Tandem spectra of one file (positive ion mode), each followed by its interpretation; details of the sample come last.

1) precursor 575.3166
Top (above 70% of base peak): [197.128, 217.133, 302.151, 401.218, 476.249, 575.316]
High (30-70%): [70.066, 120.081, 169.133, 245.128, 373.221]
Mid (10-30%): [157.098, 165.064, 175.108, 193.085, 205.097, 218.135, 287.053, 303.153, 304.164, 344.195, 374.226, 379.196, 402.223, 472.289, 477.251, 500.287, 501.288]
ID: [M+H]+ of C28H42N6O7; probably CC(C)C(N)C(=O)N1CCCC1C(=O)NC(Cc1ccccc1)C(=O)NCC(=O)NC(C(=O)NCC(=O)O)C(C)C or a near isomer. (p = 0.77). RT = 3.4 min.
Candidates for C28H42N6O7 [M+H]+, with the chance of each: CC(C)C(N)C(=O)N1CCCC1C(=O)NC(Cc1ccccc1)C(=O)NCC(=O)NC(C(=O)NCC(=O)O)C(C)C (0.77); something else (0.23)
Peak formulas, by exact mass: m/z 70.066 C4H8N+; m/z 120.081 C8H10N+; m/z 157.098 C7H13N2O2+; m/z 165.064 C8H9N2O2+; m/z 169.133 C9H17N2O+; m/z 175.108 C7H15N2O3+; m/z 197.128 C10H17N2O2+; m/z 205.097 C11H13N2O2+; m/z 217.133 C13H17N2O+; m/z 245.128 C14H17N2O2+; m/z 304.164 C16H22N3O3+; m/z 472.289 C25H38N5O4+; m/z 476.249 C23H34N5O6+ (loss of C5H9NO); m/z 500.287 C26H38N5O5+ (loss of C2H5NO2); m/z 575.316 C28H43N6O7+ (precursor)

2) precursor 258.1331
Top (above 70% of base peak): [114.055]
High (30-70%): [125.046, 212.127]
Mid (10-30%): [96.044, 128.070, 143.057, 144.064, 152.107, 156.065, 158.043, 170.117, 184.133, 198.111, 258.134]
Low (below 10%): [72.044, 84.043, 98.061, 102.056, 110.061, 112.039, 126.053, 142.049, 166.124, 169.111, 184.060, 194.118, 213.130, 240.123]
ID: Ion C12H20NO5+, likely [M+H]+ of C12H19NO5; structure open. (p = 0.77). RT = 3.4 min.
Peak formulas, by exact mass: m/z 72.044 C3H6NO+; m/z 84.043 C4H6NO+; m/z 96.044 C5H6NO+; m/z 98.061 C5H8NO+; m/z 102.056 C4H8NO2+; m/z 110.061 C6H8NO+; m/z 112.039 C5H6NO2+; m/z 114.055 C5H8NO2+; m/z 128.070 C6H10NO2+; m/z 142.049 C6H8NO3+; m/z 144.064 C6H10NO3+; m/z 152.107 C9H14NO+; m/z 156.065 C7H10NO3+; m/z 158.043 C6H8NO4+; m/z 166.124 C10H16NO+ (loss of C2H4O4); m/z 170.117 C9H16NO2+ (loss of C3H4O3); m/z 184.060 C8H10NO4+ (loss of C4H10O); m/z 184.133 C10H18NO2+ (loss of C2H2O3); m/z 194.118 C11H16NO2+ (loss of CH2O2 + H2O); m/z 198.111 C10H16NO3+ (loss of C2H4O2); m/z 212.127 C11H18NO3+ (loss of CH2O2); m/z 240.123 C12H18NO4+ (loss of H2O); m/z 258.134 C12H20NO5+ (precursor)

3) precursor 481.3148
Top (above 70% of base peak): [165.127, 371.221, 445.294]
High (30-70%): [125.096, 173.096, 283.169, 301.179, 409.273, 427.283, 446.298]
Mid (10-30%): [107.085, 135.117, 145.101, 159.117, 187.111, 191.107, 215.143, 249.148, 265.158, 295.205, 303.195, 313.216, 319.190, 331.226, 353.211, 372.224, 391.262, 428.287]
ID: Likely Ecdysterone, CC(C)(O)CCC(O)C(C)(O)C1CCC2(O)C3=CC(=O)C4CC(O)C(O)CC4(C)C3CCC12C (C27H44O7, [M+H]+). Class: Steroids and steroid derivatives. (p = 0.75). RT = 3.5 min.
Candidates for C27H44O7 [M+H]+, with the chance of each: Ecdysterone, CC(C)(O)CCC(O)C(C)(O)C1CCC2(O)C3=CC(=O)C4CC(O)C(O)CC4(C)C3CCC12C (0.75); CC(C)(O)CCC(O)C(C)(O)C1CCC(=O)C23CC(=O)C4CC(O)C(O)CC4(C)C2CCC13C (0.03); something else (0.22)
Peak formulas, by exact mass: m/z 107.085 C8H11+; m/z 125.096 C8H13O+; m/z 135.117 C10H15+; m/z 145.101 C11H13+; m/z 159.117 C12H15+; m/z 165.127 C11H17O+; m/z 173.096 C12H13O+; m/z 187.111 C13H15O+; m/z 191.107 C12H15O2+; m/z 215.143 C15H19O+; m/z 249.148 C15H21O3+; m/z 303.195 C19H27O3+; m/z 319.190 C19H27O4+ (piece *C1CCC2(O)C3=CC(=O)C4CC(O)C(O)CC4(C)C3CCC12C); m/z 331.226 C21H31O3+; m/z 391.262 C27H35O2+ (loss of H10O5); m/z 409.273 C27H37O3+ (loss of H8O4); m/z 427.283 C27H39O4+ (loss of 3 H2O); m/z 445.294 C27H41O5+ (loss of 2 H2O)

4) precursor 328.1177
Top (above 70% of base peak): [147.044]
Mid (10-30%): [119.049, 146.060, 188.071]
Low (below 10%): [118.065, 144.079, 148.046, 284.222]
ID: Tentatively N-Coumaroyltyrosine, O=C(C=Cc1ccc(O)cc1)NC(Cc1ccc(O)cc1)C(=O)O or a related isomer (C18H17NO5, [M+H]+). (p = 0.56). RT = 3.6 min.
Candidates, with the chance of each: N-Coumaroyltyrosine, O=C(C=Cc1ccc(O)cc1)NC(Cc1ccc(O)cc1)C(=O)O as [M+H]+ (0.21); O=C(O)C=Cc1ccc(OC(=O)C=Cc2ccc(O)cc2)cc1 as [M+NH4]+ (0.08); COC(=Cc1ccc(O)c(O)c1)NC(=O)C=Cc1ccc(O)cc1 as [M+H]+ (0.03); something else (0.68)
Peak formulas, by exact mass: m/z 118.065 C8H8N+; m/z 119.049 C8H7O+; m/z 144.079 C10H10N+; m/z 146.060 C9H8NO+; m/z 147.044 C9H7O2+; m/z 188.071 C11H10NO2+

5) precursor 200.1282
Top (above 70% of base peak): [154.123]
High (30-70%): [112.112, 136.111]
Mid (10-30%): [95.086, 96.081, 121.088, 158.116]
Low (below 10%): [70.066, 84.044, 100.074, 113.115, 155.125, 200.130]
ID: Ion C10H18NO3+, likely [M+H]+ of C10H17NO3; structure open. Class: Carboxylic acids and derivatives. (p = 0.74). RT = 3.8 min.
Candidates for C10H17NO3 [M+H]+, with the chance of each: 3-methyl-2-[[(Z)-4-oxopent-2-en-2-yl]amino]butanoic acid, CC(=O)C=C(C)NC(C(=O)O)C(C)C (0.45); something else (0.55)
Peak formulas, by exact mass: m/z 70.066 C4H8N+; m/z 84.044 C4H6NO+; m/z 95.086 C7H11+; m/z 96.081 C6H10N+; m/z 100.074 C5H10NO+; m/z 112.112 C7H14N+ (loss of C3H4O3); m/z 136.111 C9H14N+ (loss of CH2O2 + H2O); m/z 154.123 C9H16NO+ (loss of CH2O2); m/z 158.116 C8H16NO2+ (loss of C2H2O)

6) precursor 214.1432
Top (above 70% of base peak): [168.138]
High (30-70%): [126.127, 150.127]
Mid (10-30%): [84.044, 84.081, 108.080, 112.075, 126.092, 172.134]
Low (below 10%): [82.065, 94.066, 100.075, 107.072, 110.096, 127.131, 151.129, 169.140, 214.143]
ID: Tentatively 4-methyl-2-[[(Z)-4-oxopent-2-en-2-yl]amino]pentanoic acid, CC(=O)C=C(C)NC(CC(C)C)C(=O)O or a related isomer (C11H19NO3, [M+H]+). Class: Carboxylic acids and derivatives. (p = 0.52). RT = 4.3 min.
Candidates for C11H19NO3 [M+H]+, with the chance of each: 4-methyl-2-[[(Z)-4-oxopent-2-en-2-yl]amino]pentanoic acid, CC(=O)C=C(C)NC(CC(C)C)C(=O)O (0.52); 2-acetamido-3-propylhex-2-enoic acid, CCCC(CCC)=C(NC(C)=O)C(=O)O (0.06); N-methyl-N-[(3R)-5-methyl-2-oxohexan-3-yl]-2-oxopropanamide, CC(=O)C(=O)N(C)C(CC(C)C)C(C)=O (0.04); something else (0.38)
Peak formulas, by exact mass: m/z 82.065 C5H8N+; m/z 84.044 C4H6NO+; m/z 84.081 C5H10N+; m/z 94.066 C6H8N+; m/z 100.075 C5H10NO+; m/z 108.080 C7H10N+; m/z 110.096 C7H12N+; m/z 112.075 C6H10NO+; m/z 126.092 C7H12NO+ (loss of C4H8O2); m/z 126.127 C8H16N+ (loss of C3H4O3); m/z 150.127 C10H16N+ (loss of CH2O2 + H2O); m/z 168.138 C10H18NO+ (loss of CH2O2); m/z 172.134 C9H18NO2+ (loss of C2H2O); m/z 214.143 C11H20NO3+ (precursor)

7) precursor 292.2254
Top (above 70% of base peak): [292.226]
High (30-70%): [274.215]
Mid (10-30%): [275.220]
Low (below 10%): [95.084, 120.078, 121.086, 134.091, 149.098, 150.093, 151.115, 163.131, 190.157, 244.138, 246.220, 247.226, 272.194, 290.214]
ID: Ion C18H30NO2+, likely [M+H]+ of C18H29NO2; structure open. RT = 4.4 min

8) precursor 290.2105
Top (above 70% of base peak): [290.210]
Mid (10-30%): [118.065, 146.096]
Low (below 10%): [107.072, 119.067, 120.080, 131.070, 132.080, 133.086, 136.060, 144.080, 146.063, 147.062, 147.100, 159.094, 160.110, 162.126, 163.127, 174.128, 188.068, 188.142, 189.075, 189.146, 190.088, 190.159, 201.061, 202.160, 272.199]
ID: Ion C18H28NO2+, likely [M+H]+ of C18H27NO2; structure open. (p = 0.84). RT = 4.4 min.
Peak formulas, by exact mass: m/z 118.065 C8H8N+; m/z 120.080 C8H10N+; m/z 132.080 C9H10N+; m/z 144.080 C10H10N+; m/z 146.096 C10H12N+; m/z 162.126 C11H16N+; m/z 174.128 C12H16N+; m/z 188.142 C13H18N+; m/z 190.159 C13H20N+; m/z 202.160 C14H20N+ (loss of C4H8O2); m/z 272.199 C18H26NO+ (loss of H2O); m/z 290.210 C18H28NO2+ (precursor)

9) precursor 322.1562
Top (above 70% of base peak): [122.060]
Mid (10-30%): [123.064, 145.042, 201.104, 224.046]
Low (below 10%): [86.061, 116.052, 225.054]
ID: Ion C16H24N3O2S+, likely [M+H]+ of C16H23N3O2S; structure open. (p = 0.73). RT = 4.7 min.
Candidates for C16H23N3O2S [M+H]+, with the chance of each: CC(C)N1C(=O)N(c2ccc(O)cc2)CSC1=NC(C)(C)C (0.28); CC(C)N1C(=O)N(c2cccc(O)c2)CSC1=NC(C)(C)C (in silico) (0.08); something else (0.64)
Peak formulas, by exact mass: m/z 86.061 C4H8NO+; m/z 116.052 C5H10NS+; m/z 122.060 C7H8NO+; m/z 145.042 C5H9N2OS+; m/z 201.104 C9H17N2OS+; m/z 224.046 C9H10N3O2S+ (loss of C7H14)

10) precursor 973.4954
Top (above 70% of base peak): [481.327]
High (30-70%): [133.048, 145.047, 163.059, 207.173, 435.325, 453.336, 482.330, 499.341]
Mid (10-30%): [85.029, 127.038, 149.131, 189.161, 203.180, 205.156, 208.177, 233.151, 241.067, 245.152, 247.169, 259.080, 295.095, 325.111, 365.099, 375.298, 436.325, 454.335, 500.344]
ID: Tentatively COC(=O)C1(C)CCC2(C(=O)OC3OC(CO)C(O)C(O)C3O)CCC3(C)C(=CCC4C5(C)CCC(OC6OCC(O)C(OC7OC(CO)C(O)C(O)C7O)C6O)C(C)(CO)C5CCC43C)C2C1 or a related isomer (C48H76O20, [M+H]+). Class: Prenol lipids. (p = 0.52). RT = 4.9 min.
Candidates for C48H76O20 [M+H]+, with the chance of each: Esculentoside L, COC(=O)C1(C)CCC2(C(=O)OC3OC(CO)C(O)C(O)C3O)CCC3(C)C(=CCC4C5(C)CCC(OC6OCC(OC7OC(CO)C(O)C(O)C7O)C(O)C6O)C(C)(CO)C5CCC43C)C2C1 (0.15); COC(=O)C1(C)CCC2(C(=O)OC3OC(CO)C(O)C(O)C3O)CCC3(C)C(=CCC4C5(C)CCC(OC6OCC(O)C(OC7OC(CO)C(O)C(O)C7O)C6O)C(C)(CO)C5CCC43C)C2C1 (0.03); COC(=O)C1(C)CCC2(C(=O)OC3OC(CO)C(O)C(O)C3O)CCC3(C)C(=CCC4C5(C)CCC(OC6OCC(O)C(O)C6OC6OC(CO)C(O)C(O)C6O)C(C)(CO)C5CCC43C)C2C1 (0.03); something else (0.79)
Peak formulas, by exact mass: m/z 85.029 C4H5O2+; m/z 127.038 C6H7O3+; m/z 133.048 C5H9O4+; m/z 145.047 C6H9O4+; m/z 149.131 C11H17+; m/z 163.059 C6H11O5+; m/z 189.161 C14H21+; m/z 203.180 C15H23+; m/z 205.156 C14H21O+; m/z 207.173 C14H23O+; m/z 233.151 C15H21O2+; m/z 241.067 C11H13O6+; m/z 245.152 C16H21O2+; m/z 247.169 C16H23O2+; m/z 259.080 C11H15O7+; m/z 295.095 C18H15O4+; m/z 325.111 C12H21O10+; m/z 365.099 C21H17O6+; m/z 481.327 C31H45O4+

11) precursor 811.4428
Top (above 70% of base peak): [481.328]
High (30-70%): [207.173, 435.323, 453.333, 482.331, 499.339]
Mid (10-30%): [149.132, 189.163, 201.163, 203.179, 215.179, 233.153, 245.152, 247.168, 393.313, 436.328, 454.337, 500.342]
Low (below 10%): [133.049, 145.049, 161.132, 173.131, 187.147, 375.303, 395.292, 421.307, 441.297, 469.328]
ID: Tentatively Esculentoside C, COC(=O)C1(C)CCC2(C(=O)O)CCC3(C)C(=CCC4C5(C)CCC(OC6OCC(OC7OC(CO)C(O)C(O)C7O)C(O)C6O)C(C)(CO)C5CCC43C)C2C1 or a related isomer (C42H66O15, [M+H]+). Class: Prenol lipids. (p = 0.52). RT = 4.9 min.
Candidates for C42H66O15 [M+H]+, with the chance of each: Esculentoside C, COC(=O)C1(C)CCC2(C(=O)O)CCC3(C)C(=CCC4C5(C)CCC(OC6OCC(OC7OC(CO)C(O)C(O)C7O)C(O)C6O)C(C)(CO)C5CCC43C)C2C1 (0.25); COC(=O)C1(C)CCC2(C(=O)OC3OC(CO)C(O)C(O)C3O)CCC3(C)C(=CCC4C5(C)CCC(OC6OCC(O)C(O)C6O)C(C)(CO)C5CCC43C)C2C1 (0.25); COC(=O)C1(C)CCC2(C(=O)O)CCC3(C)C(=CCC4C5(C)CCC(OC6OCC(O)C(O)C6OC6OC(CO)C(O)C(O)C6O)C(C)(CO)C5CCC43C)C2C1 (0.07); something else (0.43)
Peak formulas, by exact mass: m/z 133.049 C5H9O4+; m/z 145.049 C6H9O4+; m/z 149.132 C11H17+; m/z 161.132 C12H17+; m/z 173.131 C13H17+; m/z 187.147 C14H19+; m/z 189.163 C14H21+; m/z 201.163 C15H21+; m/z 203.179 C15H23+; m/z 207.173 C14H23O+; m/z 215.179 C16H23+; m/z 233.153 C15H21O2+; m/z 245.152 C16H21O2+; m/z 247.168 C16H23O2+; m/z 375.303 C28H39+; m/z 393.313 C28H41O+; m/z 395.292 C27H39O2+; m/z 421.307 C29H41O2+; m/z 435.323 C30H43O2+; m/z 441.297 C28H41O4+; m/z 453.333 C30H45O3+; m/z 469.328 C30H45O4+; m/z 481.328 C31H45O4+; m/z 499.339 C31H47O5+

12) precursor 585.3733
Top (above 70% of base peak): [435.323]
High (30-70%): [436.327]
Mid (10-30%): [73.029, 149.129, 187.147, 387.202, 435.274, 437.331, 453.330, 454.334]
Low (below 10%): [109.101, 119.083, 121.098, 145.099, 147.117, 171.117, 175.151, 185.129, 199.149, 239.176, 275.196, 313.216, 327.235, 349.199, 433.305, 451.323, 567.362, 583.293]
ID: Ion formula probably C35H53O7+. A better scan would help confirm this. (p = 0.90). RT = 5.0 min.
Peak formulas, by exact mass: m/z 73.029 C3H5O2+; m/z 109.101 C8H13+; m/z 145.099 C11H13+; m/z 147.117 C11H15+; m/z 171.117 C13H15+; m/z 187.147 C14H19+; m/z 199.149 C15H19+; m/z 239.176 C18H23+; m/z 313.216 C21H29O2+; m/z 349.199 C20H29O5+; m/z 433.305 C30H41O2+; m/z 435.274 C25H39O6+; m/z 435.323 C30H43O2+; m/z 451.323 C30H43O3+; m/z 453.330 C30H45O3+; m/z 567.362 C35H51O6+ (loss of H2O)

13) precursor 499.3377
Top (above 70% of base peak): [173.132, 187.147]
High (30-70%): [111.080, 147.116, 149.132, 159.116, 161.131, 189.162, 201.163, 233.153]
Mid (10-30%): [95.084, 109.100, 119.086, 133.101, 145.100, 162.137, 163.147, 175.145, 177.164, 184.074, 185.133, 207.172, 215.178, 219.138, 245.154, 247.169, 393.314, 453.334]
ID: Ion C31H47O5+, likely [M+H]+ of C31H46O5; structure open. (p = 0.86). RT = 5.2 min.
Peak formulas, by exact mass: m/z 95.084 C7H11+; m/z 109.100 C8H13+; m/z 111.080 C7H11O+; m/z 119.086 C9H11+; m/z 133.101 C10H13+; m/z 145.100 C11H13+; m/z 147.116 C11H15+; m/z 149.132 C11H17+; m/z 159.116 C12H15+; m/z 161.131 C12H17+; m/z 163.147 C12H19+; m/z 173.132 C13H17+; m/z 177.164 C13H21+; m/z 185.133 C14H17+; m/z 187.147 C14H19+; m/z 189.162 C14H21+; m/z 201.163 C15H21+; m/z 207.172 C14H23O+; m/z 215.178 C16H23+; m/z 219.138 C14H19O2+; m/z 233.153 C15H21O2+; m/z 245.154 C16H21O2+; m/z 247.169 C16H23O2+; m/z 393.314 C28H41O+; m/z 453.334 C30H45O3+ (loss of CH2O2)

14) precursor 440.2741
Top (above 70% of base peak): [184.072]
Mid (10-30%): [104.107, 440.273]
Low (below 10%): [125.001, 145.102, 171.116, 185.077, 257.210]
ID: Likely the lipid LPC 12:0 (C20H42NO7P, [M+H]+). A better scan would help confirm this. (p = 0.79). RT = 5.4 min.
Peak formulas, by exact mass: m/z 104.107 C5H14NO+; m/z 125.001 C2H6O4P+; m/z 145.102 C11H13+; m/z 171.116 C13H15+; m/z 184.072 C5H15NO4P+; m/z 257.210 C15H29O3+; m/z 440.273 C20H43NO7P+ (precursor)

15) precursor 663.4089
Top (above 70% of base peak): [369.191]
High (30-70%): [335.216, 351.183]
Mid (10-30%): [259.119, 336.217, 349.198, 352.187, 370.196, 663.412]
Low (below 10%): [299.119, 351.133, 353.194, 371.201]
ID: Ion formula probably C37H59O10+. This ion alone may not settle the call. (p = 0.58). RT = 5.7 min.
Peak formulas, by exact mass: m/z 259.119 C12H19O6+; m/z 349.198 C20H29O5+; m/z 351.133 C25H19O2+; m/z 351.183 C19H27O6+; m/z 353.194 C19H29O6+; m/z 369.191 C19H29O7+; m/z 663.412 C37H59O10+ (precursor)

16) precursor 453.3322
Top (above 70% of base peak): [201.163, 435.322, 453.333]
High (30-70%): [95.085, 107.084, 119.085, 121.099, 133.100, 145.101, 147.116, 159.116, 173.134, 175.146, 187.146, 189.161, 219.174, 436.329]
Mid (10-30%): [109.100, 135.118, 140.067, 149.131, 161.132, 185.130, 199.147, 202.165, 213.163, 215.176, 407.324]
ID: Ion C30H45O3+, likely [M+H-H2O]+ of C30H46O4; structure open. Class: Prenol lipids. A better scan would help confirm this. (p = 0.71). RT = 5.7 min.
Candidates, with the chance of each: C=C(C)C1CCC2(C(=O)O)CCC3(C)C(CCC4C5(C)CCC(=O)C(C)(C)C5C(O)CC43C)C12 as [M+H-H2O]+ (0.18); CC1CCC23CCC4(C)C5(C)CCC6C(C)(C)C(=O)CCC6(C)C5C=CC4(OC2=O)C3C1C as [M+H]+ (0.04); Lantanolic acid, CC1(C)CCC2(C(=O)O)CCC3(C)C(=CCC4C56CCC(O)(OC5)C(C)(C)C6CCC43C)C2C1 as [M+H-H2O]+ (0.03); something else (0.75)
Peak formulas, by exact mass: m/z 95.085 C7H11+; m/z 107.084 C8H11+; m/z 109.100 C8H13+; m/z 119.085 C9H11+; m/z 121.099 C9H13+; m/z 133.100 C10H13+; m/z 135.118 C10H15+; m/z 145.101 C11H13+; m/z 147.116 C11H15+; m/z 149.131 C11H17+; m/z 159.116 C12H15+; m/z 161.132 C12H17+; m/z 173.134 C13H17+; m/z 175.146 C13H19+; m/z 185.130 C14H17+; m/z 187.146 C14H19+; m/z 189.161 C14H21+; m/z 199.147 C15H19+; m/z 201.163 C15H21+; m/z 213.163 C16H21+; m/z 219.174 C15H23O+; m/z 435.322 C30H43O2+ (loss of H2O); m/z 453.333 C30H45O3+ (precursor)

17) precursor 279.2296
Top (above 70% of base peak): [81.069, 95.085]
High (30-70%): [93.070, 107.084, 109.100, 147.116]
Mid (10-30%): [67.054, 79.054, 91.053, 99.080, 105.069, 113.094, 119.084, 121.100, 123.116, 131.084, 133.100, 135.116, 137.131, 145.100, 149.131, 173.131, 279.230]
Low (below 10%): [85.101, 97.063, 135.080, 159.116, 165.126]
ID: Likely the lipid FA 18:3 (C18H30O2, [M+H]+). (p = 0.80). RT = 5.9 min.
Peak formulas, by exact mass: m/z 67.054 C5H7+; m/z 79.054 C6H7+; m/z 81.069 C6H9+; m/z 85.101 C6H13+; m/z 91.053 C7H7+; m/z 93.070 C7H9+; m/z 95.085 C7H11+; m/z 97.063 C6H9O+; m/z 99.080 C6H11O+; m/z 105.069 C8H9+; m/z 107.084 C8H11+; m/z 109.100 C8H13+; m/z 113.094 C7H13O+; m/z 119.084 C9H11+; m/z 121.100 C9H13+; m/z 123.116 C9H15+; m/z 131.084 C10H11+; m/z 133.100 C10H13+; m/z 135.080 C9H11O+; m/z 135.116 C10H15+; m/z 137.131 C10H17+; m/z 145.100 C11H13+; m/z 147.116 C11H15+; m/z 149.131 C11H17+; m/z 165.126 C11H17O+; m/z 279.230 C18H31O2+ (precursor)

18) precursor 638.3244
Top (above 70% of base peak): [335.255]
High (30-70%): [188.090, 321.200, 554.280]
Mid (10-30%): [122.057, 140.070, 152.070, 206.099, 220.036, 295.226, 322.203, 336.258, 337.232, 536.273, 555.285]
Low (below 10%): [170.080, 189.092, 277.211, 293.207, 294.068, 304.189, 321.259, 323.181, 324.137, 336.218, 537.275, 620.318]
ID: Tentatively Hexosyl LPE 18:3, CCC=CCC=CCC=CCCCCCCCC(=O)OC(CO)COP(=O)(O)OCCNC1OC(CO)C(O)C(O)C1O or a related isomer (C29H52NO12P, [M+H]+). Class: Glycerophospholipids. (p = 0.55). RT = 6.0 min.
Candidates for C29H52NO12P [M+H]+, with the chance of each: Hexosyl LPE 18:3, CCC=CCC=CCC=CCCCCCCCC(=O)OC(CO)COP(=O)(O)OCCNC1OC(CO)C(O)C(O)C1O (0.19); CCC=CCC=CCC=CCCCCCCCC(=O)OCC(O)COP(=O)(O)OCCNCC1(O)OCC(O)C(O)C1O (in silico) (0.07); CCC=CCC=CCC=CCCCCCCCC(=O)OC(CO)COP(=O)(O)OCCNCC1(O)OCC(O)C(O)C1O (in silico) (0.04); something else (0.70)
Peak formulas, by exact mass: m/z 140.070 C7H10NO2+; m/z 152.070 C8H10NO2+; m/z 170.080 C8H12NO3+; m/z 188.090 C8H14NO4+; m/z 220.036 C7H11NO5P+; m/z 293.207 C18H29O3+; m/z 295.226 C18H31O3+; m/z 304.189 C18H26NO3+; m/z 335.255 C21H35O3+; m/z 336.218 C19H30NO4+; m/z 554.280 C28H45NO8P+ (loss of CH8O4); m/z 620.318 C29H51NO11P+ (loss of H2O)

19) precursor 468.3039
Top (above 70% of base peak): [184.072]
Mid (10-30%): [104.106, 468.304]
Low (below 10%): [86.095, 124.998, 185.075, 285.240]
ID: Ion formula probably C22H47NO7P+. Class: Glycerophospholipids. A better scan would help confirm this. (p = 0.88). RT = 6.0 min.
Peak formulas, by exact mass: m/z 86.095 C5H12N+; m/z 104.106 C5H14NO+; m/z 124.998 C2H6O4P+; m/z 184.072 C5H15NO4P+; m/z 285.240 C17H33O3+; m/z 468.304 C22H47NO7P+ (precursor)

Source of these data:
Source given for the study: food metagenome
Acquired on: maXis
Preparation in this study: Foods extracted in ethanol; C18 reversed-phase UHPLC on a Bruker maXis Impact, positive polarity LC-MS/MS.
Study design: Untargeted LC-MS/MS metabolomics of simple and complex foods extracted in ethanol, part of a global food survey (plate 1). Samples were run at different dilutions alongside solvent blanks and standard mixes.
Sample: dose: 1x dilution; method: C18 RP-UHPLC, positive mode, maXis Impact; extract: ethanol; material: food
Project: FOOD Project - Plate 1
Keywords: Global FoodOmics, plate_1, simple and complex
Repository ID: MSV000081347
